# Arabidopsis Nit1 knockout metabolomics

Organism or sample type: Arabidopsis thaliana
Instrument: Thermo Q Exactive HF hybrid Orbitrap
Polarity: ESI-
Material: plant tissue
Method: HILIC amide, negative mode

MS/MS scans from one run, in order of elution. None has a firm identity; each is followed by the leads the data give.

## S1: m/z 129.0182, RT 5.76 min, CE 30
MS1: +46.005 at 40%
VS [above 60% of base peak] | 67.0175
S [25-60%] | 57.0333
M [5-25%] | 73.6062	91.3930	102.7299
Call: Ion formula C5H5O4-; adduct and structure open. Confidence 1.00.
Peaks:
67.0175 C4H3O- loss of CH2O3
57.0333 C3H5O- loss of C2O3

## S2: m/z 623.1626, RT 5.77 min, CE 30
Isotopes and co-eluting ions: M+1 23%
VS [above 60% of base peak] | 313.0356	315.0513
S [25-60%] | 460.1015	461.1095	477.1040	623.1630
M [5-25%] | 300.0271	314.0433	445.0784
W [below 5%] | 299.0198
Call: Likely formula C28H32O16 ([M-H]-, ion C28H31O16-). Likely class: Flavonoids. Confidence 1.00.
Peaks:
623.1630 precursor
477.1040 C22H21O12-
445.0784 C14H21O16-
Structure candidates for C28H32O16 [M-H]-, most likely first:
COc1cc(-c2oc3cc(OC4OC(C)C(O)C(O)C4O)cc(O)c3c(=O)c2OC2OC(CO)C(O)C(O)C2O)ccc1O 0.24
something else 0.76

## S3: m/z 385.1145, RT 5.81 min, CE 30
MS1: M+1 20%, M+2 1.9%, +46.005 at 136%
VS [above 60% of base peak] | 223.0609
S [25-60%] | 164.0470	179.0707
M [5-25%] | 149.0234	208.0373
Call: [M-H]- of C17H22O10; a weak lead is Sinapic acid O-glucoside, COc1cc(C=CC(=O)O)cc(OC)c1OC1OC(CO)C(O)C(O)C1O or something close to it. Confidence 0.53.
Peaks:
223.0609 C11H11O5-
179.0707 C10H11O3-
149.0234 C8H5O3-
Structure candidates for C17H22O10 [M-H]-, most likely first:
Sinapic acid O-glucoside, COc1cc(C=CC(=O)O)cc(OC)c1OC1OC(CO)C(O)C(O)C1O 0.30
Sinapoylhexoside, COc1cc(C=CC(=O)OC2OC(CO)C(O)C(O)C2O)cc(OC)c1O 0.16
something else 0.54

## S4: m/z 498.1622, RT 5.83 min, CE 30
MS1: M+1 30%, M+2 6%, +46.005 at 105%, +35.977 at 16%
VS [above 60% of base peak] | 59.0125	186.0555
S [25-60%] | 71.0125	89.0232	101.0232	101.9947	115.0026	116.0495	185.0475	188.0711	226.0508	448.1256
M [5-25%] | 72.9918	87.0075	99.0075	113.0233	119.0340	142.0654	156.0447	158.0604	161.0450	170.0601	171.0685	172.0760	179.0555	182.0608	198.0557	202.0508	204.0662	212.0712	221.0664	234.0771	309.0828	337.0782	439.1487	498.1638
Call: Likely formula C22H29NO12 ([M-H]-, ion C22H28NO12-). Confidence 0.84.
Peaks:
234.0771 C12H12NO4-
226.0508 C13H8NO3-
221.0664 C8H13O7-
212.0712 C13H10NO2-
204.0662 C11H10NO3-
202.0508 C11H8NO3-
198.0557 C12H8NO2-
188.0711 C11H10NO2-
186.0555 C11H8NO2-
182.0608 C12H8NO-
179.0555 C6H11O6-
172.0760 C11H10NO-
170.0601 C11H8NO-
161.0450 C6H9O5-
158.0604 C10H8NO-
156.0447 C10H6NO-
142.0654 C10H8N-
119.0340 C4H7O4-
116.0495 C8H6N-
115.0026 C4H3O4-
113.0233 C5H5O3-
101.0232 C4H5O3-
99.0075 C4H3O3-
89.0232 C3H5O3-
87.0075 C3H3O3-
72.9918 C2HO3-
71.0125 C3H3O2-
59.0125 C2H3O2-
Structure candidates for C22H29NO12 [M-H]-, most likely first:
COn1cc(CC2(O)C(=O)OC(C(CO)OC3OC(CO)C(O)C(O)C3O)C2O)c2ccccc21 0.14
O=C1OC(C(OC2OC(CO)C(O)C(O)C2O)C(O)CO)C(O)C1(O)Cc1c[nH]c2ccccc12 (in silico) 0.04
something else 0.82

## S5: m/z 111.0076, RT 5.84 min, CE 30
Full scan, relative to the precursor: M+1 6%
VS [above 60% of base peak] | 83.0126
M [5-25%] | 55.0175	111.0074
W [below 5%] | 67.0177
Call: Likely formula C5H4O3 ([M-H]-, ion C5H3O3-). A better scan would help confirm this. Confidence 0.78.
Peaks:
111.0074 precursor
83.0126 C4H3O2- loss of CO
67.0177 C4H3O- loss of CO2
55.0175 C3H3O- loss of C2O2

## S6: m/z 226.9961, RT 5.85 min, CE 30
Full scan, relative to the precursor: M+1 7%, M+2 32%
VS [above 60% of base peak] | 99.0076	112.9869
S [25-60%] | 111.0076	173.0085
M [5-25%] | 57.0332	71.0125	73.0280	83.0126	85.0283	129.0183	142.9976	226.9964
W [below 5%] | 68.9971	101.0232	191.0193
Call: Likely formula C6H9ClO7 ([M-H]-, ion C6H8ClO7-). Confidence 0.81.
Peaks:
226.9964 precursor
173.0085 C6H5O6- loss of H3ClO
142.9976 C5H3O5- loss of CH5ClO2
129.0183 C5H5O4- loss of CH3ClO3
112.9869 C4HO4-
111.0076 C5H3O3-
99.0076 C4H3O3-
85.0283 C4H5O2-
83.0126 C4H3O2-
73.0280 C3H5O2-
71.0125 C3H3O2-
57.0332 C3H5O-
Structure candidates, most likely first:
O=C1OC(C(O)CO)C2(O)OC12O as [M+Cl]- 0.08
5-[(1S)-1,2-dihydroxyethyl]-4-hydroperoxyoxolane-2,3-dione, O=C1OC(C(O)CO)C(OO)C1=O as [M+Cl]- 0.07
5-[(1S)-1,2-dihydroxyethyl]-3,3-dihydroxyoxolane-2,4-dione, O=C1OC(C(O)CO)C(=O)C1(O)O as [M+Cl]- 0.06
O=C(O)C(O)C(O)C(Cl)C(O)C(=O)O as [M-H]- (in silico) 0.04
something else 0.75

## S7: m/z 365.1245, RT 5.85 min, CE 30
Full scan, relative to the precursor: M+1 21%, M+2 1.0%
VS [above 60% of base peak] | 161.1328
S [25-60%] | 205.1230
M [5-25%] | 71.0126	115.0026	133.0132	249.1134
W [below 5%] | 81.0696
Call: Likely formula C18H22O8 ([M-H]-, ion C18H21O8-). Confidence 0.87.
Peaks:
249.1134 C14H17O4-
205.1230 C13H17O2-
161.1328 C12H17-
133.0132 C4H5O5-
115.0026 C4H3O4-
71.0126 C3H3O2-

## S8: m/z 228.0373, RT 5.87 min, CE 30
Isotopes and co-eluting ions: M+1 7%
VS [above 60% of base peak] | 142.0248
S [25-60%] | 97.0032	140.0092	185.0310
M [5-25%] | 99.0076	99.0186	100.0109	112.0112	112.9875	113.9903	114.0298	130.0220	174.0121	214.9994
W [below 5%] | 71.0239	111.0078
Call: Ion formula probably C6H6N5O5-. Confidence 0.71.
Peaks:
185.0310 C5H5N4O4- loss of HNCO
142.0248 C4H4N3O3- loss of C2H2N2O2
140.0092 C4H2N3O3- loss of C2H4N2O2
114.0298 C3H4N3O2-
99.0186 C3H3N2O2-
97.0032 C3HN2O2-
71.0239 C2H3N2O-

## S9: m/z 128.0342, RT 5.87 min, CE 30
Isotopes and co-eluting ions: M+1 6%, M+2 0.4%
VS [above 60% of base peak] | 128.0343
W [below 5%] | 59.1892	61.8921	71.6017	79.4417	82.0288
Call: Ion formula probably C5H6NO3-. A better scan would help confirm this.

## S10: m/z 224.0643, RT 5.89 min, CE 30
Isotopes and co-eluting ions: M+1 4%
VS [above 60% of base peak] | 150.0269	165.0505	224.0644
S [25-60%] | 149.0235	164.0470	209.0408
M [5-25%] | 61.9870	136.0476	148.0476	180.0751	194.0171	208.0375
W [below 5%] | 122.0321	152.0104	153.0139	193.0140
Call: Ion formula C11H11O5-; adduct and structure open. What was isolated is the M+1 isotope of that ion.

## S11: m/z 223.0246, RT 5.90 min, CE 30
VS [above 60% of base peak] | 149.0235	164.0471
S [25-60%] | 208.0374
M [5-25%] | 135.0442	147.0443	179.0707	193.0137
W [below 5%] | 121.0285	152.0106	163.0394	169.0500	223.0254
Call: Likely formula C10H8O6 ([M-H]-, ion C10H7O6-). Much of the strong signal is not assigned to this ion. The spectrum may be mixed.

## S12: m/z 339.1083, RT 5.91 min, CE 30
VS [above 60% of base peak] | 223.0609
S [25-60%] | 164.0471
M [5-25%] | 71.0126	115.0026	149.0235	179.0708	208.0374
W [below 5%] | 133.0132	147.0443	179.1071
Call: Ion formula probably C16H19O8-. Confidence 0.65. The spectrum may be mixed.
Peaks:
223.0609 C11H11O5-
179.0708 C10H11O3-
149.0235 C8H5O3-
115.0026 C4H3O4-
71.0126 C3H3O2-

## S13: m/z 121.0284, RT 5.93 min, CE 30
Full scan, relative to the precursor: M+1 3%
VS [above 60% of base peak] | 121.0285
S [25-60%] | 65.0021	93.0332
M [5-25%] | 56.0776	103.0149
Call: Likely formula C7H6O2 ([M-H]-, ion C7H5O2-). Confidence 0.77.
Peaks:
121.0285 precursor
93.0332 C6H5O- loss of CO
65.0021 C4HO- loss of C3H4O
Structure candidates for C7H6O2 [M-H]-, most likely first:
3-Hydroxybenzaldehyde, O=Cc1cccc(O)c1 0.27
something else 0.73

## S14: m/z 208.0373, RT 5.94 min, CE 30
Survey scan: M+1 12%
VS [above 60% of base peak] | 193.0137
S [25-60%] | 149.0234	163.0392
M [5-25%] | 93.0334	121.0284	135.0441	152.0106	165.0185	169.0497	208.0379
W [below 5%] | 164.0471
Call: Ranked ion formulas (unconfirmed): C6H11NO5P- (95% of fragment height). If right, neutral C6H12NO5P, [M-H]-. If C6H11NO5P-: fragment formulas: 152.0106 C3H7NO4P-, 93.0334 C6H5O-. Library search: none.

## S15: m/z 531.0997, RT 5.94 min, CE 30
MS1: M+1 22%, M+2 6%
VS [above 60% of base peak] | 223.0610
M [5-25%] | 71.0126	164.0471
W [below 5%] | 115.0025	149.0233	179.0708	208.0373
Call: Ranked ion formulas (unconfirmed): C21H23O16- (100% of fragment height); C22H27O11S2- (100% of fragment height). If right, neutral C21H24O16, [M-H]-. If C21H23O16-: fragment formulas: 223.0610 C11H11O5-, 115.0025 C4H3O4-, 71.0126 C3H3O2-. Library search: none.

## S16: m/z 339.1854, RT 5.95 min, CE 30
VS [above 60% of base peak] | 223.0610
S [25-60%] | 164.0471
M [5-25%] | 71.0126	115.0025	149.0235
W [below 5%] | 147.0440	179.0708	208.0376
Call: Fragments with one fitting formula: 115.0025 C4H3O4-, 71.0126 C3H3O2-. Ranked ion formulas (unconfirmed): C15H31O6S- (97% of fragment height). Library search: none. The spectrum may be mixed.
